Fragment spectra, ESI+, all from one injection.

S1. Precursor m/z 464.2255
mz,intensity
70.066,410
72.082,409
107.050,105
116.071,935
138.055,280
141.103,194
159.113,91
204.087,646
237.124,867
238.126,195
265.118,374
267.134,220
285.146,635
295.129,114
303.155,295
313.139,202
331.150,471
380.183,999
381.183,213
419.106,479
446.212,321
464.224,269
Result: Likely formula C19H33N3O10 ([M+H]+, ion C19H34N3O10+). (p = 0.74). Elutes at 235 s.
Chance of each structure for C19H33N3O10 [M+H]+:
  CC(C)C(NC(=O)C(CO)NCC(=O)C(O)C(O)C(O)CO)C(=O)N1CCCC1C(=O)O (in silico): 0.10
  not listed: 0.90
Peaks:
  70.066 C4H8N+
  72.082 C4H10N+
  107.050 C7H7O+
  116.071 C5H10NO2+
  138.055 C7H8NO2+
  141.103 C7H13N2O+
  159.113 C7H15N2O2+
  204.087 C8H14NO5+
  237.124 C12H17N2O3+
  267.134 C13H19N2O4+
  285.146 C13H21N2O5+
  380.183 C18H26N3O6+ (loss of CH8O4)
  464.224 C19H34N3O10+ precursor

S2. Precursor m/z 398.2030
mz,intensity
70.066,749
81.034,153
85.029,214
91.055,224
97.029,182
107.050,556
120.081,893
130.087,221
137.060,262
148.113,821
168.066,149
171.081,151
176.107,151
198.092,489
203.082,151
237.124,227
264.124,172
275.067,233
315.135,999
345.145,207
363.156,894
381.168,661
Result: Best ion formula, uncertain: C16H32NO10+. Another ion of the same compound would help confirm this. (p = 0.57). Elutes at 240 s.
Peaks:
  70.066 C4H8N+
  81.034 C5H5O+
  85.029 C4H5O2+
  91.055 C7H7+
  97.029 C5H5O2+
  107.050 C7H7O+
  120.081 C8H10N+
  130.087 C6H12NO2+
  137.060 C8H9O2+
  148.113 C10H14N+
  168.066 C8H10NO3+
  171.081 C12H11O+
  176.107 C11H14NO+
  198.092 C13H12NO+
  264.124 C14H18NO4+

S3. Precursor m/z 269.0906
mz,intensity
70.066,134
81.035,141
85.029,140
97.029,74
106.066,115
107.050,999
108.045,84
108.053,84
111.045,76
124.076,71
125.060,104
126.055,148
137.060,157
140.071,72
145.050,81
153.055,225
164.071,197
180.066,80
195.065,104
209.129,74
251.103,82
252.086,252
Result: By mass alone: 137.060 C8H9O2+, 126.055 C6H8NO2+, 125.060 C7H9O2+, 124.076 C7H10NO+, 111.045 C6H7O2+, 108.045 C6H6NO+, 107.050 C7H7O+, 106.066 C7H8N+, 97.029 C5H5O2+, 85.029 C4H5O2+. Elutes at 236 s.

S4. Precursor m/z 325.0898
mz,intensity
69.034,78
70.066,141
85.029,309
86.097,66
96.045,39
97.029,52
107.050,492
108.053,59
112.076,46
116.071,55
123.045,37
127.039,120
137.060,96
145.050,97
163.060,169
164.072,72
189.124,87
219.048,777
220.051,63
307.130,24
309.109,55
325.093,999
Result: By mass alone: 145.050 C6H9O4+, 127.039 C6H7O3+, 116.071 C5H10NO2+, 112.076 C6H10NO+, 107.050 C7H7O+, 97.029 C5H5O2+, 96.045 C5H6NO+, 86.097 C5H12N+, 85.029 C4H5O2+. Elutes at 239 s.

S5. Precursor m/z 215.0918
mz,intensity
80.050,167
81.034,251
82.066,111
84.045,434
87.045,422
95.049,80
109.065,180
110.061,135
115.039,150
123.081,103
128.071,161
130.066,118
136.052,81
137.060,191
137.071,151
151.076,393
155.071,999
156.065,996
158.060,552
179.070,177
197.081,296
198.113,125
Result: Best ion formula, uncertain: C10H15O5+. Elutes at 239 s.

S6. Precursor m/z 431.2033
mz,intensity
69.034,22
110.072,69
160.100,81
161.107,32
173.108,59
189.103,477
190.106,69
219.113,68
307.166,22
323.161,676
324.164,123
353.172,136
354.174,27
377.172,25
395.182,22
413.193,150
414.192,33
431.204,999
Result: Best ion formula, uncertain: C19H31N2O9+. (p = 0.59). Elutes at 232 s.
Peaks:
  160.100 C10H12N2+•
  161.107 C10H13N2+
  173.108 C11H13N2+
  189.103 C11H13N2O+
  219.113 C12H15N2O2+
  323.161 C16H23N2O5+
  353.172 C17H25N2O6+ (loss of C2H6O3)
  413.193 C19H29N2O8+ (loss of H2O)
  431.204 C19H31N2O9+ precursor

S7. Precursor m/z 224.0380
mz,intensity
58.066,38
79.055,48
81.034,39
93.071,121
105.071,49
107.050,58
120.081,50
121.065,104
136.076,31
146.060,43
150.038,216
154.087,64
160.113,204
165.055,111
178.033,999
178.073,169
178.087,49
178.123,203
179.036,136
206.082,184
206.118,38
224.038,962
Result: Likely formula C10H9NO3S ([M+H]+, ion C10H10NO3S+). (p = 0.78). Elutes at 230 s.
Peaks:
  79.055 C6H7+
  93.071 C7H9+
  105.071 C8H9+
  107.050 C7H7O+
  120.081 C8H10N+
  121.065 C8H9O+
  146.060 C9H8NO+ (loss of CH2O2S)
  150.038 C8H8NS+ (loss of C2H2O3)
  165.055 C9H9O3+ (loss of CHNS)
  178.033 C9H8NOS+ (loss of CH2O2)
  224.038 C10H10NO3S+ precursor

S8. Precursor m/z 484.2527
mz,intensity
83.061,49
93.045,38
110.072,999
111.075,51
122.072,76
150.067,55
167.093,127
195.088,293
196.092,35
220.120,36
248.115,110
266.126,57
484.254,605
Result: Best ion formula, uncertain: C20H34N7O7+. (p = 0.51). Elutes at 231 s.
Peaks:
  83.061 C4H7N2+
  110.072 C5H8N3+
  122.072 C6H8N3+
  150.067 C7H8N3O+
  167.093 C7H11N4O+
  266.126 C11H16N5O3+
  484.254 C20H34N7O7+ precursor

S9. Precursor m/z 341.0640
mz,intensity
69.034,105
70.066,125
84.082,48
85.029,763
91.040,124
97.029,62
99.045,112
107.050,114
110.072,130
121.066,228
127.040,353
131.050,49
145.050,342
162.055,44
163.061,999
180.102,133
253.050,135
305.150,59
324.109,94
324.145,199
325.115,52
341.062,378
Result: By mass alone: 127.040 C6H7O3+, 121.066 C8H9O+, 110.072 C5H8N3+, 107.050 C7H7O+, 99.045 C5H7O2+, 97.029 C5H5O2+, 91.040 C3H7O3+, 85.029 C4H5O2+, 70.066 C4H8N+. Elutes at 240 s.

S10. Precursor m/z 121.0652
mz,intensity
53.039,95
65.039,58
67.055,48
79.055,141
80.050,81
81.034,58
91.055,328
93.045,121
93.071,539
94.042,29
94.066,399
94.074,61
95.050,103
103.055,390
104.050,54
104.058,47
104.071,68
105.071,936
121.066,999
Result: Ion formula C8H9O+; adduct and structure open. (p = 1.00). Elutes at 240 s.
Peaks:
  53.039 C4H5+ (loss of C4H4O)
  65.039 C5H5+ (loss of C3H4O)
  67.055 C5H7+ (loss of C3H2O)
  79.055 C6H7+ (loss of C2H2O)
  81.034 C5H5O+ (loss of C3H4)
  91.055 C7H7+ (loss of CH2O)
  93.071 C7H9+ (loss of CO)
  95.050 C6H7O+ (loss of C2H2)
  103.055 C8H7+ (loss of H2O)
  121.066 C8H9O+ precursor

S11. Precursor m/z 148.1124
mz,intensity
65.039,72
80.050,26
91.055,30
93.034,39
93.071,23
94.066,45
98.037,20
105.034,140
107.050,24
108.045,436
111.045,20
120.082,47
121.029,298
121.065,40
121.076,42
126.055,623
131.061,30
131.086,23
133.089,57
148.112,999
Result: Best ion formula, uncertain: C10H14N+. Some main peaks are unassigned, so the spectrum may be mixed. Elutes at 236 s.

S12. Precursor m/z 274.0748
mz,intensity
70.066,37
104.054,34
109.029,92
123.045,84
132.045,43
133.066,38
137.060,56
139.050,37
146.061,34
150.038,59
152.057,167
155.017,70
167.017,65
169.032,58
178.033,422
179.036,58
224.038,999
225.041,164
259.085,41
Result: Best ion formula, uncertain: C11H16NO5S+. (p = 0.61). Elutes at 234 s.
Peaks:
  109.029 C6H5O2+
  123.045 C7H7O2+
  132.045 C8H6NO+
  137.060 C8H9O2+
  150.038 C8H8NS+
  155.017 C7H7O2S+
  167.017 C8H7O2S+
  169.032 C8H9O2S+
  178.033 C9H8NOS+ (loss of C2H8O4)
  224.038 C10H10NO3S+ (loss of CH6O2)

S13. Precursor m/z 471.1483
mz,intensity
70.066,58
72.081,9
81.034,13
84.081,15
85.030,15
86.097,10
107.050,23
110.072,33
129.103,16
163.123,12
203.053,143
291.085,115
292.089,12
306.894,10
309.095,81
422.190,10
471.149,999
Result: Candidate ion formulas, none certain: C17H23N6O10+ (score 0.26, explains 84%). Losses from the precursor: C6H12O6 to 291.085. By mass alone: 129.103 C6H13N2O+, 110.072 C5H8N3+, 107.050 C7H7O+, 86.097 C5H12N+, 84.081 C5H10N+, 81.034 C5H5O+, 72.081 C4H10N+, 70.066 C4H8N+. Commonly read as 110.072 (histidine immonium), 70.066 (proline immonium), though other structures fit. Elutes at 234 s.

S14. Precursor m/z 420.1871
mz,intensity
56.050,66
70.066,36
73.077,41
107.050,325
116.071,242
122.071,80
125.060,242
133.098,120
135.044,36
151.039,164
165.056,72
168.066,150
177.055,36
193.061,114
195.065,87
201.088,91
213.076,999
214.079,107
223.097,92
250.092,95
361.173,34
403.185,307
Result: Best ion formula, uncertain: C18H30NO10+. (p = 0.59). Elutes at 231 s.
Peaks:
  107.050 C7H7O+
  125.060 C7H9O2+
  151.039 C8H7O3+
  165.056 C9H9O3+
  168.066 C8H10NO3+
  195.065 C10H11O4+
  213.076 C10H13O5+
  223.097 C12H15O4+
  403.185 C18H29NO9+•

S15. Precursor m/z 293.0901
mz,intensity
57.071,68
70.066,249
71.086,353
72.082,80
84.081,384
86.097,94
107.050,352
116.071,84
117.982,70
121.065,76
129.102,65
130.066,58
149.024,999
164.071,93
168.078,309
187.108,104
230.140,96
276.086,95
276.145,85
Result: Best ion formula, uncertain: C12H18KN2O4+. Another ion of the same compound would help confirm this. (p = 0.53). Elutes at 239 s.
Peaks:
  57.071 C4H9+
  70.066 C4H8N+
  71.086 C5H11+
  72.082 C4H10N+
  84.081 C5H10N+
  86.097 C5H12N+
  107.050 C7H7O+
  116.071 C5H10NO2+
  121.065 C8H9O+
  129.102 C6H13N2O+
  130.066 C9H8N+
  149.024 C8H5O3+
  164.071 C9H10NO2+
  187.108 C8H15N2O3+

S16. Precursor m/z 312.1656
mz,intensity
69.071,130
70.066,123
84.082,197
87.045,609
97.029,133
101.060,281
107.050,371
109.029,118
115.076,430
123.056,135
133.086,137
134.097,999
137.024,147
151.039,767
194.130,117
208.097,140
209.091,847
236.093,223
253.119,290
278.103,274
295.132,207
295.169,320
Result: Best ion formula, uncertain: C12H26NO8+. A better scan would help confirm this. (p = 0.88). Elutes at 239 s.
Peaks:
  69.071 C5H9+
  87.045 C4H7O2+
  97.029 C5H5O2+
  101.060 C5H9O2+
  107.050 C7H7O+
  109.029 C6H5O2+
  115.076 C6H11O2+
  133.086 C6H13O3+
  137.024 C7H5O3+
  151.039 C8H7O3+
  208.097 C11H14NO3+

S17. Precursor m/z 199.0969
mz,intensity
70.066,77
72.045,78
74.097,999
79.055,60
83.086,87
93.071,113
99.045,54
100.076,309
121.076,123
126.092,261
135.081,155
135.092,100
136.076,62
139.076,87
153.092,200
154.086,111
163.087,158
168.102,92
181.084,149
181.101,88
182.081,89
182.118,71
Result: Likely formula C10H14O4 ([M+H]+, ion C10H15O4+). Some main peaks are unassigned, so the spectrum may be mixed. Elutes at 238 s.

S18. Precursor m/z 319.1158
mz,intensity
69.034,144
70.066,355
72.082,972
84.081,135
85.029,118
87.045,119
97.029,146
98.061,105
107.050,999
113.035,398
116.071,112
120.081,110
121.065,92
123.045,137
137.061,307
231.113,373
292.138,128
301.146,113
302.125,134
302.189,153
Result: By mass alone: 137.061 C8H9O2+, 123.045 C7H7O2+, 121.065 C8H9O+, 120.081 C8H10N+, 116.071 C5H10NO2+, 113.035 C4H5N2O2+, 107.050 C7H7O+, 98.061 C5H8NO+, 97.029 C5H5O2+, 87.045 C4H7O2+, 85.029 C4H5O2+, 84.081 C5H10N+, 70.066 C4H8N+, 69.034 C4H5O+. Commonly read as 70.066 (proline immonium), though other structures fit. Elutes at 235 s.

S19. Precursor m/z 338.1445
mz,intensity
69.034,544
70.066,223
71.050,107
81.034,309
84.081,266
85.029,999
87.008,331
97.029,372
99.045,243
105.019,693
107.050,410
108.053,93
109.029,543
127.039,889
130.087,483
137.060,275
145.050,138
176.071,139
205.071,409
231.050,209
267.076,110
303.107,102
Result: By mass alone: 130.087 C6H12NO2+, 127.039 C6H7O3+, 109.029 C6H5O2+, 107.050 C7H7O+, 105.019 C3H5O4+, 99.045 C5H7O2+, 97.029 C5H5O2+, 87.008 C3H3O3+, 85.029 C4H5O2+, 84.081 C5H10N+, 81.034 C5H5O+, 71.050 C4H7O+, 70.066 C4H8N+, 69.034 C4H5O+. Commonly read as 84.081 (lysine or pipecolate immonium), 70.066 (proline immonium), though other structures fit. Elutes at 237 s.

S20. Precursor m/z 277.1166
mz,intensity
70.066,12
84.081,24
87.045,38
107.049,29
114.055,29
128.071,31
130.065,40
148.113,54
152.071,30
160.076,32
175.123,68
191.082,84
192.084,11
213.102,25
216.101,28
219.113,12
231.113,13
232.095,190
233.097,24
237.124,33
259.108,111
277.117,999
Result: Best ion formula, uncertain: C12H18N2NaO4+. (p = 0.59). Elutes at 238 s.
Peaks:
  70.066 C4H8N+
  84.081 C5H10N+
  87.045 C4H7O2+
  107.049 C7H7O+
  114.055 C5H8NO2+
  128.071 C6H10NO2+
  130.065 C9H8N+
  148.113 C10H14N+
  152.071 C8H10NO2+
  160.076 C10H10NO+
  175.123 C11H15N2+
  191.082 C10H11N2O2+ (loss of C2H7NaO2)
  216.101 C11H15NNaO2+ (loss of CH3NO2)
  219.113 C12H15N2O2+ (loss of H3NaO2)
  232.095 C11H15NNaO3+ (loss of CH3NO)
  237.124 C12H17N2O3+ (loss of HNaO)
  277.117 C12H18N2NaO4+ precursor

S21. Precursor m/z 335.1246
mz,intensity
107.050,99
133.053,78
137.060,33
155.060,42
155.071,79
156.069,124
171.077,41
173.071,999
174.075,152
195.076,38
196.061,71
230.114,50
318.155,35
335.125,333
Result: Likely formula C16H18N2O6 ([M+H]+, ion C16H19N2O6+). (p = 0.87). Elutes at 235 s.
Chance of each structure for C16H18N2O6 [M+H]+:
  OCC1OC(ON=Cc2ccnc3ccccc23)C(O)C(O)C1O: 0.27
  OCC1OC(ON=Cc2ccc3ccccc3n2)C(O)C(O)C1O: 0.05
  not listed: 0.68
Peaks:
  107.050 C7H7O+
  155.060 C10H7N2+
  155.071 C8H11O3+
  156.069 C10H8N2+•
  171.077 C7H11N2O3+
  173.071 C10H9N2O+
  196.061 C9H10NO4+
  335.125 C16H19N2O6+ precursor

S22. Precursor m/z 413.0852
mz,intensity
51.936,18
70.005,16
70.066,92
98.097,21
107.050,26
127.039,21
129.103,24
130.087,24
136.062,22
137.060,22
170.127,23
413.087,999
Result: By mass alone: 129.103 C6H13N2O+, 127.039 C6H7O3+, 107.050 C7H7O+, 98.097 C6H12N+. Elutes at 231 s.

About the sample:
Organism or sample type: Cyrtopodium glutiniferum
Mass spectrometer: Q Exactive Plus
Study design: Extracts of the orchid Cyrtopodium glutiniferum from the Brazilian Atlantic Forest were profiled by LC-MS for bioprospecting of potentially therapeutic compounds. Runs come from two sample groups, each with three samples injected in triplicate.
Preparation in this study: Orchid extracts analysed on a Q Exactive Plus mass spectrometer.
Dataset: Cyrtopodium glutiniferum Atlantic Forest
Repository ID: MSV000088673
